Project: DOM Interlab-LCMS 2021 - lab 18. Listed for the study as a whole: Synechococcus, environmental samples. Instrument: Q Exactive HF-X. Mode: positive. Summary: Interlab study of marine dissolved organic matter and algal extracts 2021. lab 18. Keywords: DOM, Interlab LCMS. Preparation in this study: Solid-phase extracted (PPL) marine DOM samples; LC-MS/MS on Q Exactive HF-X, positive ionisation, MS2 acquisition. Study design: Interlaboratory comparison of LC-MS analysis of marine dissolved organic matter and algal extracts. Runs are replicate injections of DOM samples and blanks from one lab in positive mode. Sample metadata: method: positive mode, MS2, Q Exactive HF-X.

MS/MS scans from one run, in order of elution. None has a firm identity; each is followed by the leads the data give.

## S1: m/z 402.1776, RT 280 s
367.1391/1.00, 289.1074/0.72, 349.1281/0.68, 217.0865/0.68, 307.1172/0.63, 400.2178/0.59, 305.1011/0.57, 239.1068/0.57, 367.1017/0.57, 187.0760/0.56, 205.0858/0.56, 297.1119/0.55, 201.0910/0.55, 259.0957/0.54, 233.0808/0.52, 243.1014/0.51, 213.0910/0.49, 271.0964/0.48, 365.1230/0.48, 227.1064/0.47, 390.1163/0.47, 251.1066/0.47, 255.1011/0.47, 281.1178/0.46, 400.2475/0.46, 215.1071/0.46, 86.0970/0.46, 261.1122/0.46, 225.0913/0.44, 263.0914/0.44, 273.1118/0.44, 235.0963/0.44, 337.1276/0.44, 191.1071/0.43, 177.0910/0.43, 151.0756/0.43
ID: Ion formula probably C18H28NO9+. Estimated probability 0.58.
Annotated peaks: m/z 151.0756 C9H11O2+ | m/z 177.0910 C11H13O2+ | m/z 187.0760 C12H11O2+ | m/z 191.1071 C12H15O2+ | m/z 201.0910 C13H13O2+ | m/z 205.0858 C12H13O3+ | m/z 213.0910 C14H13O2+ | m/z 215.1071 C14H15O2+ | m/z 217.0865 C13H13O3+ | m/z 225.0913 C15H13O2+ | m/z 227.1064 C15H15O2+ | m/z 235.0963 C13H15O4+ | m/z 239.1068 C16H15O2+ | m/z 243.1014 C15H15O3+ | m/z 251.1066 C17H15O2+ | m/z 255.1011 C16H15O3+ | m/z 259.0957 C15H15O4+ | m/z 261.1122 C15H17O4+ | m/z 271.0964 C16H15O4+ | m/z 273.1118 C16H17O4+ | m/z 289.1074 C16H17O5+ | m/z 305.1011 C16H17O6+ | m/z 307.1172 C16H19O6+ | m/z 337.1276 C17H21O7+ | m/z 349.1281 C18H21O7+ | m/z 367.1391 C18H23O8+

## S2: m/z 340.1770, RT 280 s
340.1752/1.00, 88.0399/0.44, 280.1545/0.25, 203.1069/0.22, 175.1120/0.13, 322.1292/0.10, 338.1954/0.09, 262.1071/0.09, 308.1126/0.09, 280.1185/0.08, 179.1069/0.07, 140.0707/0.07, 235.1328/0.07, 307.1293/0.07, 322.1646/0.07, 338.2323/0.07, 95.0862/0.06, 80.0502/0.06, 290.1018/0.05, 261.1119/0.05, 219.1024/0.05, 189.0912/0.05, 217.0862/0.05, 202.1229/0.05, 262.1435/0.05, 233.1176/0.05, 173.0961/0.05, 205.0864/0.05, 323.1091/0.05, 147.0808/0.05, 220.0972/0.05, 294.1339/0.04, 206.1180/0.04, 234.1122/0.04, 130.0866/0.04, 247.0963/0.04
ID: C17H26NO6+; most likely C17H25NO6 as [M+H]+. No structure assigned. Estimated probability 0.84.
Annotated peaks: m/z 80.0502 C5H6N+ | m/z 88.0399 C3H6NO2+ | m/z 95.0862 C7H11+ | m/z 130.0866 C6H12NO2+ | m/z 140.0707 C7H10NO2+ | m/z 147.0808 C10H11O+ | m/z 173.0961 C12H13O+ | m/z 175.1120 C12H15O+ | m/z 179.1069 C11H15O2+ | m/z 189.0912 C12H13O2+ | m/z 202.1229 C13H16NO+ | m/z 203.1069 C13H15O2+ | m/z 205.0864 C12H13O3+ | m/z 206.1180 C12H16NO2+ | m/z 219.1024 C13H15O3+ | m/z 220.0972 C12H14NO3+ | m/z 233.1176 C14H17O3+ | m/z 234.1122 C13H16NO3+ | m/z 235.1328 C14H19O3+ | m/z 247.0963 C14H15O4+ | m/z 261.1119 C15H17O4+ | m/z 262.1071 C14H16NO4+ | m/z 262.1435 C15H20NO3+ | m/z 280.1185 C14H18NO5+ | m/z 280.1545 C15H22NO4+ | m/z 294.1339 C15H20NO5+ | m/z 322.1646 C17H24NO5+ | m/z 340.1752 C17H26NO6+ precursor

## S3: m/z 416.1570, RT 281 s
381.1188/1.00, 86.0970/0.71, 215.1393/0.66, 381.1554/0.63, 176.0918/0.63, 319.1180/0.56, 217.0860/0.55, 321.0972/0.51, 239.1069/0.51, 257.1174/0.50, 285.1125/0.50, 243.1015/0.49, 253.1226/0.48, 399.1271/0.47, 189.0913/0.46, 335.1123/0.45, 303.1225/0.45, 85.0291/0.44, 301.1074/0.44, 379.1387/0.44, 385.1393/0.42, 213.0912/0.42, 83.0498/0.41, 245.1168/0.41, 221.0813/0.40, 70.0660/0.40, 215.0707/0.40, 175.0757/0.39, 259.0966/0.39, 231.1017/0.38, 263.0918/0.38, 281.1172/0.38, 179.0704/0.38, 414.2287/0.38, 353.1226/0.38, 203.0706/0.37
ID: Ion formula probably C18H26NO10+. A better scan would help confirm this. Estimated probability 0.57.
Annotated peaks: m/z 83.0498 C5H7O+ | m/z 85.0291 C4H5O2+ | m/z 175.0757 C11H11O2+ | m/z 176.0918 C7H14NO4+ | m/z 179.0704 C10H11O3+ | m/z 189.0913 C12H13O2+ | m/z 203.0706 C12H11O3+ | m/z 213.0912 C14H13O2+ | m/z 215.0707 C13H11O3+ | m/z 217.0860 C13H13O3+ | m/z 221.0813 C12H13O4+ | m/z 231.1017 C14H15O3+ | m/z 239.1069 C16H15O2+ | m/z 243.1015 C15H15O3+ | m/z 245.1168 C15H17O3+ | m/z 253.1226 C17H17O2+ | m/z 257.1174 C16H17O3+ | m/z 259.0966 C15H15O4+ | m/z 263.0918 C14H15O5+ | m/z 285.1125 C17H17O4+ | m/z 301.1074 C17H17O5+ | m/z 303.1225 C17H19O5+ | m/z 319.1180 C17H19O6+ | m/z 321.0972 C16H17O7+ | m/z 335.1123 C17H19O7+ | m/z 353.1226 C17H21O8+ | m/z 381.1188 C18H21O9+ | m/z 385.1393 C17H23NO9+•

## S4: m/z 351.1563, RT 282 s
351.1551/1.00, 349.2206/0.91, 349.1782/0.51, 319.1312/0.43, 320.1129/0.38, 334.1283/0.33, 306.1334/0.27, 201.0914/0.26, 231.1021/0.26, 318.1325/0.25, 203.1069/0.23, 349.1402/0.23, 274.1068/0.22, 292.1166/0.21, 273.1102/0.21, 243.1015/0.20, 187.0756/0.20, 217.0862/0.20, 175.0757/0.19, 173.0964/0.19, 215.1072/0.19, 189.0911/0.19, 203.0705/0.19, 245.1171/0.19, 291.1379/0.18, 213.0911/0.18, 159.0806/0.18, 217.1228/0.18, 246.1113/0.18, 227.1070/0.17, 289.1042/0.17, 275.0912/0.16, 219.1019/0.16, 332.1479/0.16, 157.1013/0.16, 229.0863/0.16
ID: Ion formula probably C17H23N2O6+. Estimated probability 0.75.
Annotated peaks: m/z 157.1013 C12H13+ | m/z 159.0806 C11H11O+ | m/z 173.0964 C12H13O+ | m/z 175.0757 C11H11O2+ | m/z 187.0756 C12H11O2+ | m/z 189.0911 C12H13O2+ | m/z 201.0914 C13H13O2+ | m/z 203.0705 C12H11O3+ | m/z 203.1069 C13H15O2+ | m/z 213.0911 C14H13O2+ | m/z 215.1072 C14H15O2+ | m/z 217.0862 C13H13O3+ | m/z 217.1228 C14H17O2+ | m/z 219.1019 C13H15O3+ | m/z 227.1070 C15H15O2+ | m/z 229.0863 C14H13O3+ | m/z 231.1021 C14H15O3+ | m/z 243.1015 C15H15O3+ | m/z 245.1171 C15H17O3+ | m/z 273.1102 C11H17N2O6+ | m/z 274.1068 C15H16NO4+ | m/z 275.0912 C15H15O5+ | m/z 306.1334 C16H20NO5+ | m/z 319.1312 C16H19N2O5+ | m/z 320.1129 C16H18NO6+ | m/z 334.1283 C17H20NO6+ | m/z 351.1551 C17H23N2O6+ precursor

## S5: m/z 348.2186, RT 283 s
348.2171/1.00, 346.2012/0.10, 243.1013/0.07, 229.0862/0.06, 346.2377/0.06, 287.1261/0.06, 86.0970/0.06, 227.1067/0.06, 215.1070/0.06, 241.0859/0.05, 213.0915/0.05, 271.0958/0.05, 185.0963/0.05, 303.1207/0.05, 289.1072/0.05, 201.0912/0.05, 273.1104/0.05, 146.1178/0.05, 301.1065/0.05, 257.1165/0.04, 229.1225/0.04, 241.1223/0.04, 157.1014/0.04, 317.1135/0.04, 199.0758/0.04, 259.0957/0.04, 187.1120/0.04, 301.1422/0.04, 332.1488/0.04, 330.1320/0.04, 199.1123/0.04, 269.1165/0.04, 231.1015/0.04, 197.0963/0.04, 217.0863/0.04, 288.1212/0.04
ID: Composition C20H30NO4+; not identified further.

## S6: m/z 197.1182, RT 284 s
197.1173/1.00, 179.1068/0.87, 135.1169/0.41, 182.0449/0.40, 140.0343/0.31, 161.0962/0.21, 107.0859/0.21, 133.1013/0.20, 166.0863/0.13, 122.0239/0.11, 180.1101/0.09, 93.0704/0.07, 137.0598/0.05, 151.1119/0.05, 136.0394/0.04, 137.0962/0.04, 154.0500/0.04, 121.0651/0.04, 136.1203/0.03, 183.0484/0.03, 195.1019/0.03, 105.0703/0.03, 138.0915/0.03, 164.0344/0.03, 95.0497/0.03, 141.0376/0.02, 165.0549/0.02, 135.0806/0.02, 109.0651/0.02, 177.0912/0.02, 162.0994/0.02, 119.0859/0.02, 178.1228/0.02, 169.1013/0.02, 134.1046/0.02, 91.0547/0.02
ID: Likely Loliolide, CC1(C)CC(O)CC2(C)OC(=O)C=C12 (C11H16O3, [M+H]+). Estimated probability 0.80.
Annotated peaks: m/z 93.0704 C7H9+ | m/z 107.0859 C8H11+ | m/z 121.0651 C8H9O+ | m/z 133.1013 C10H13+ | m/z 135.1169 C10H15+ | m/z 137.0598 C8H9O2+ | m/z 137.0962 C9H13O+ | m/z 151.1119 C10H15O+ | m/z 161.0962 C11H13O+ | m/z 179.1068 C11H15O2+ | m/z 197.1173 C11H17O3+ precursor
Candidates for C11H16O3 [M+H]+, with the chance of each: Loliolide, CC1(C)CC(O)CC2(C)OC(=O)C=C12: 0.80 | none of these: 0.20

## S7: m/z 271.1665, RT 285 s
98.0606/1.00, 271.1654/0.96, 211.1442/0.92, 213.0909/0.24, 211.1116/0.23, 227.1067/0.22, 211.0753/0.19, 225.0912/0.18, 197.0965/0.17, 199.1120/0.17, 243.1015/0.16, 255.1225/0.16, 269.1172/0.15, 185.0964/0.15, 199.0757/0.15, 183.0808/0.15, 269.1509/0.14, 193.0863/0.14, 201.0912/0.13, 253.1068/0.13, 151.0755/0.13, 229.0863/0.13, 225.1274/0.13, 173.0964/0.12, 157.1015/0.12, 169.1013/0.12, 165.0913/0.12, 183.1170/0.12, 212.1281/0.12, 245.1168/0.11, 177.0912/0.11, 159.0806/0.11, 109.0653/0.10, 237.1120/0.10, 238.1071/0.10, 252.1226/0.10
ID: Composition C13H23N2O4+; not identified further. This ion alone may not settle the call.

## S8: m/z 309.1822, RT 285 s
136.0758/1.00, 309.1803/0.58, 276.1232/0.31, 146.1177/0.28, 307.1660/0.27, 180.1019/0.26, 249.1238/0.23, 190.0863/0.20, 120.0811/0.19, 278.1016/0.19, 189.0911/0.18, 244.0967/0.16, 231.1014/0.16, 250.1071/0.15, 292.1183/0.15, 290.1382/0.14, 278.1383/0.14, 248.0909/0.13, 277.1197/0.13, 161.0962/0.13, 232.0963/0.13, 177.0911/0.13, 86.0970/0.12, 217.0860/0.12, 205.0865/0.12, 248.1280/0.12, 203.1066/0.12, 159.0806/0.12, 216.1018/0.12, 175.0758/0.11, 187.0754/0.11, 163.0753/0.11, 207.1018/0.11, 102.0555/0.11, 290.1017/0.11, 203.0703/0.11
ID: Ion formula probably C16H25N2O4+. Estimated probability 0.58.
Annotated peaks: m/z 86.0970 C5H12N+ | m/z 102.0555 C4H8NO2+ | m/z 120.0811 C8H10N+ | m/z 136.0758 C8H10NO+ | m/z 146.1177 C7H16NO2+ | m/z 159.0806 C11H11O+ | m/z 161.0962 C11H13O+ | m/z 163.0753 C10H11O2+ | m/z 175.0758 C11H11O2+ | m/z 177.0911 C11H13O2+ | m/z 180.1019 C10H14NO2+ | m/z 189.0911 C12H13O2+ | m/z 190.0863 C11H12NO2+ | m/z 203.1066 C13H15O2+ | m/z 205.0865 C12H13O3+ | m/z 207.1018 C12H15O3+ | m/z 216.1018 C13H14NO2+ | m/z 217.0860 C13H13O3+ | m/z 231.1014 C14H15O3+ | m/z 232.0963 C13H14NO3+ | m/z 248.1280 C14H18NO3+ | m/z 249.1238 C13H17N2O3+ | m/z 250.1071 C13H16NO4+ | m/z 278.1383 C15H20NO4+ | m/z 309.1803 C16H25N2O4+ precursor
